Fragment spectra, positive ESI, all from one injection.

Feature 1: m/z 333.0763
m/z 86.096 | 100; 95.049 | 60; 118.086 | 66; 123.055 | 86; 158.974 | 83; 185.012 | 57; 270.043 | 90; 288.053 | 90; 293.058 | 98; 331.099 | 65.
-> Small ions: 118.086 C5H12NO2+, 86.096 C5H12N+. Commonly read as 86.096 (leucine or isoleucine immonium), though other structures fit. Retention 28 s.

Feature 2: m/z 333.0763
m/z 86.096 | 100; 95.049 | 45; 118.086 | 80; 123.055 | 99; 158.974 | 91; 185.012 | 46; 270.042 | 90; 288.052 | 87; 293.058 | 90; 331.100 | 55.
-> Reads as metal adduct ion. Estimated probability 0.54. Retention 29 s.

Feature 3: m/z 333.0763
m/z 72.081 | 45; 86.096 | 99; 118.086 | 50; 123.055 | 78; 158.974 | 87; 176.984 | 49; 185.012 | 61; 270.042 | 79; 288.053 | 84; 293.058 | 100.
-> Small ions: 118.086 C5H12NO2+, 86.096 C5H12N+, 72.081 C4H10N+. Commonly read as 86.096 (leucine or isoleucine immonium), though other structures fit. Retention 27 s.

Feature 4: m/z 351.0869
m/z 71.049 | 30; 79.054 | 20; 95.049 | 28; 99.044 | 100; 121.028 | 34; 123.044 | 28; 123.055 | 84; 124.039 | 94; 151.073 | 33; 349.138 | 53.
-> Small ions: 123.044 C7H7O2+, 79.054 C6H7+. Retention 29 s.

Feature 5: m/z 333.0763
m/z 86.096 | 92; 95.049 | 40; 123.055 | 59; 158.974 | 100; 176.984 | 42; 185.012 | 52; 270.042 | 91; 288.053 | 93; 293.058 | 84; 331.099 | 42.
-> Small ions: 95.049 C6H7O+, 86.096 C5H12N+. Commonly read as 86.096 (leucine or isoleucine immonium), though other structures fit. Retention 27 s.

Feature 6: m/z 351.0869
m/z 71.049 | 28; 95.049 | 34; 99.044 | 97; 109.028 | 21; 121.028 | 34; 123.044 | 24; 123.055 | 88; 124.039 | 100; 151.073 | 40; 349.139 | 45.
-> Small ions: 123.044 C7H7O2+. Retention 29 s.

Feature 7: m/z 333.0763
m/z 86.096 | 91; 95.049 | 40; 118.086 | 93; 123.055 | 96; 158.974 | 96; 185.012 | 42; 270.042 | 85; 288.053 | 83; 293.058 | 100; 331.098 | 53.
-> Reads as metal adduct ion. Estimated probability 0.54. Retention 29 s.

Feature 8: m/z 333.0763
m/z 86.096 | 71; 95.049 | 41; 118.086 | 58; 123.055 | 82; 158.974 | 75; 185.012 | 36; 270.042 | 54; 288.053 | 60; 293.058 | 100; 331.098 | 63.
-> Reads as metal adduct ion. Estimated probability 0.54. Retention 28 s.

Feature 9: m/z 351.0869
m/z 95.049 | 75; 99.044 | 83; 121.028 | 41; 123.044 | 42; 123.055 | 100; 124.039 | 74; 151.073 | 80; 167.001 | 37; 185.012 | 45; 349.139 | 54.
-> No annotation. Retention 27 s.

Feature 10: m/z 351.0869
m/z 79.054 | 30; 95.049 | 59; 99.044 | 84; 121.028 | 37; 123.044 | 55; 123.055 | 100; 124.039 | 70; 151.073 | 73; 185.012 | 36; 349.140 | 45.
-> Small ions: 79.054 C6H7+. Retention 27 s.

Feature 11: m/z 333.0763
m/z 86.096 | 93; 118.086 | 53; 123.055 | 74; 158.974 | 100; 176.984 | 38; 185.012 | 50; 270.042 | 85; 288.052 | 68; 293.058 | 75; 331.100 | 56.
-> Small ions: 118.086 C5H12NO2+, 86.096 C5H12N+. Commonly read as 86.096 (leucine or isoleucine immonium), though other structures fit. Retention 28 s.

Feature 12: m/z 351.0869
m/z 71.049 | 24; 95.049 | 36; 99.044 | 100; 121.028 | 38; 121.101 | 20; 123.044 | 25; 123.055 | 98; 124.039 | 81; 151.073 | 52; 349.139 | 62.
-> Small ions: 121.101 C9H13+. Retention 29 s.

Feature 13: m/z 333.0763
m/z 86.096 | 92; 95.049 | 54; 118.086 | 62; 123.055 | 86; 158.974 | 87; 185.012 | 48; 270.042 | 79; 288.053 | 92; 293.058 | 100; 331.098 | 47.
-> Small ions: 118.086 C5H12NO2+, 86.096 C5H12N+. Commonly read as 86.096 (leucine or isoleucine immonium), though other structures fit. Retention 27 s.

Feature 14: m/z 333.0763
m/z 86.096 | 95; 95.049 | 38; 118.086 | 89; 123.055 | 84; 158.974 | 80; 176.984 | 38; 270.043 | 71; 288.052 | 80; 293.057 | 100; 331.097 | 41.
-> Reads as metal adduct ion. Estimated probability 0.54. Retention 29 s.

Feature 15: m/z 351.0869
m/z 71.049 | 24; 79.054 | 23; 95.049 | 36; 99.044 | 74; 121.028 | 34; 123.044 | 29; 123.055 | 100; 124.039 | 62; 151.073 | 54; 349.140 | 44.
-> Small ions: 79.054 C6H7+, 71.049 C4H7O+. Retention 28 s.

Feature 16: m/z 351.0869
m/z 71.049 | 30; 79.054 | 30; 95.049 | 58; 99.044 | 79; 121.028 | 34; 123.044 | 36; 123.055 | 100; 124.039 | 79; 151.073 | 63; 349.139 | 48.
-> Small ions: 123.044 C7H7O2+, 79.054 C6H7+. Retention 28 s.

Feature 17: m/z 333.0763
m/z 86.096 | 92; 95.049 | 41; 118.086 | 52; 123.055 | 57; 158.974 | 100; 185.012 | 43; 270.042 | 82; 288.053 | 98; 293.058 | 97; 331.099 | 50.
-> Small ions: 118.086 C5H12NO2+, 86.096 C5H12N+. Commonly read as 86.096 (leucine or isoleucine immonium), though other structures fit. Retention 27 s.

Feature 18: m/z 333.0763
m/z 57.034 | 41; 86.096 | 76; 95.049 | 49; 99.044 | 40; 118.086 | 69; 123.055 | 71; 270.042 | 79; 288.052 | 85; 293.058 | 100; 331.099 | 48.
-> Reads as metal adduct ion. Estimated probability 0.54. Retention 29 s.

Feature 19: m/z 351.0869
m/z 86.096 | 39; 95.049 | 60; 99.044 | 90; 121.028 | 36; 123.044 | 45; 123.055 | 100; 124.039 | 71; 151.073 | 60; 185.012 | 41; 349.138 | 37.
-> Small ions: 124.039 C6H6NO2+, 123.044 C7H7O2+, 86.096 C5H12N+. Commonly read as 86.096 (leucine or isoleucine immonium), though other structures fit. Retention 27 s.

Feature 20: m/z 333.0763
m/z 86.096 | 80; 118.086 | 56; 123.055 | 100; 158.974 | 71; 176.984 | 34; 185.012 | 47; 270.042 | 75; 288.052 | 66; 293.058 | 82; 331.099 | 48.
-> Reads as metal adduct ion. Estimated probability 0.54. Retention 28 s.

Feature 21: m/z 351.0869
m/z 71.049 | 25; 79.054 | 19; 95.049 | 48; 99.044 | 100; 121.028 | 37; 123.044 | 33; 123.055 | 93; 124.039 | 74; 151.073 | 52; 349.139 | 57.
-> Small ions: 123.044 C7H7O2+, 79.054 C6H7+. Retention 28 s.

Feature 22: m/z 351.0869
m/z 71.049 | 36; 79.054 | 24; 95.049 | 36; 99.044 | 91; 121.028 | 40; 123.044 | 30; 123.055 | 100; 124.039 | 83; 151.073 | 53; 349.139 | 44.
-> Small ions: 79.054 C6H7+. Retention 29 s.

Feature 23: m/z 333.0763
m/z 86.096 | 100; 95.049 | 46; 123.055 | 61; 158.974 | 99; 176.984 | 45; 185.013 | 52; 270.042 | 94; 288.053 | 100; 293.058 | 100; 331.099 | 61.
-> Small ions: 123.055 C6H7N2O+, 95.049 C6H7O+, 86.096 C5H12N+. Commonly read as 86.096 (leucine or isoleucine immonium), though other structures fit. Retention 27 s.

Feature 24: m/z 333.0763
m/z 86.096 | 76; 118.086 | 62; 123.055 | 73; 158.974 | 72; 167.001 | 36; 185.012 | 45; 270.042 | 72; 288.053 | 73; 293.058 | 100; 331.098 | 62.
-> Reads as metal adduct ion. Estimated probability 0.54. Retention 28 s.

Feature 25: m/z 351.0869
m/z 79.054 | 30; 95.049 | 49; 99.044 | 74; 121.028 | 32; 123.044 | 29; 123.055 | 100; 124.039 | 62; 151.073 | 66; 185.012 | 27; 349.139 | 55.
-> Small ions: 123.044 C7H7O2+, 79.054 C6H7+. Retention 28 s.

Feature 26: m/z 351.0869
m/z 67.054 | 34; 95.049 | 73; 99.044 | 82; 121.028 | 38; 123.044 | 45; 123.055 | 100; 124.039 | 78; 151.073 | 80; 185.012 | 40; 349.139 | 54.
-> Small ions: 67.054 C5H7+. Retention 27 s.

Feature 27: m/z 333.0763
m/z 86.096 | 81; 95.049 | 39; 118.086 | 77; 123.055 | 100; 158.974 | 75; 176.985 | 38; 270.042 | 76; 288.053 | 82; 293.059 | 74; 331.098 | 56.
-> Reads as metal adduct ion. Estimated probability 0.54. Retention 29 s.

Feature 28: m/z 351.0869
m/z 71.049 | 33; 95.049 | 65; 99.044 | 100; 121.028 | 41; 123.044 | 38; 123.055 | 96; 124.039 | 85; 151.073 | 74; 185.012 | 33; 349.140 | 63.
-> Small ions: 124.039 C6H6NO2+, 123.044 C7H7O2+. Retention 28 s.

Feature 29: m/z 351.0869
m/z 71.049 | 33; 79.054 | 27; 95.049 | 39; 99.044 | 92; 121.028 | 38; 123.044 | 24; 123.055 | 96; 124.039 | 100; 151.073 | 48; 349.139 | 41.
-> Small ions: 123.044 C7H7O2+, 79.054 C6H7+. Retention 29 s.

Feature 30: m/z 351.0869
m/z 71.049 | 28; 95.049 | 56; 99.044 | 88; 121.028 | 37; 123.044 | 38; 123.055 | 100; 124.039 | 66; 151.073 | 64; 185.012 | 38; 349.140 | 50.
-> No annotation. Retention 28 s.

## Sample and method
Mass spectrometer: Q Exactive
Run type: pooled QC
Method: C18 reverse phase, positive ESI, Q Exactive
Title: Chemical and Genetic Fungal Diversity
